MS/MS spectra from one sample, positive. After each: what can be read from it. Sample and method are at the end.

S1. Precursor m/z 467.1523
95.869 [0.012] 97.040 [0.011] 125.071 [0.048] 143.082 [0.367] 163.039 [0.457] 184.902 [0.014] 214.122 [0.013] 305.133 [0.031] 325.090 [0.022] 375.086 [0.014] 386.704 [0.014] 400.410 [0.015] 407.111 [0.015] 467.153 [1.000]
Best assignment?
Fragments with one fitting formula: 143.082 C6H11N2O2+, 125.071 C6H9N2O+. Tentative formulas, best first: C18H23N6O9+ (score 0.09, explains 74%). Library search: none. It comes off at 2.3 min.

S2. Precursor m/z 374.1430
81.034 [0.027] 82.003 [0.025] 85.029 [0.295][C4H5O2+] 87.008 [0.049][C3H3O3+] 91.054 [0.633][C7H7+] 97.029 [0.060][C5H5O2+] 99.044 [0.031] 105.018 [0.233][C3H5O4+] 109.028 [0.112][C6H5O2+] 113.993 [0.024] 127.039 [0.249][C6H7O3+] 145.050 [0.139][C6H9O4+] 159.029 [0.032] 159.117 [0.447][C12H15+] 177.127 [1.000][C12H17O+] 195.102 [0.097][C11H15O3+]
Annotation?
Tentatively O=C(O)CC(=O)OCC1OC(OCc2ccccc2)C(O)C(O)C1O or a related isomer (C16H20O9, [M+NH4]+). It comes off at 2.4 min.
Chance of each structure for C16H20O9 [M+NH4]+: O=C(O)CC(=O)OCC1OC(OCc2ccccc2)C(O)C(O)C1O: 0.64; not listed: 0.36

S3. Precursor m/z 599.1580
85.028 [0.028][C4H5O2+] 102.092 [0.026] 216.039 [0.020] 259.989 [0.017] 306.989 [0.018] 315.079 [0.023] 377.990 [0.019] 379.101 [0.236][C16H20NaO9+] 421.113 [0.039][C20H21O10+] 437.730 [0.019] 507.110 [0.027][C21H24NaO13+ loss of C3H8O3] 539.142 [0.027][C24H27O14+ loss of H5NaO2] 542.920 [0.023] 567.130 [0.343][C23H28NaO15+ loss of CH4O] 599.158 [1.000][precursor]
Annotation?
C24H32NaO16+; most likely C24H32O16 as [M+Na]+. No structure assigned. It comes off at 2.4 min.

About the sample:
Sample origin: Cucumis melo (melon)
MS platform: Q Exactive
This injection: time: 5 days; material: leaves; treatment: co-inoculation Pseudomonas chlororaphis 1606 + Bacillus subtilis 3610
Title: bacterized leaves
Tags: Leaves changes after bacterization
Accession: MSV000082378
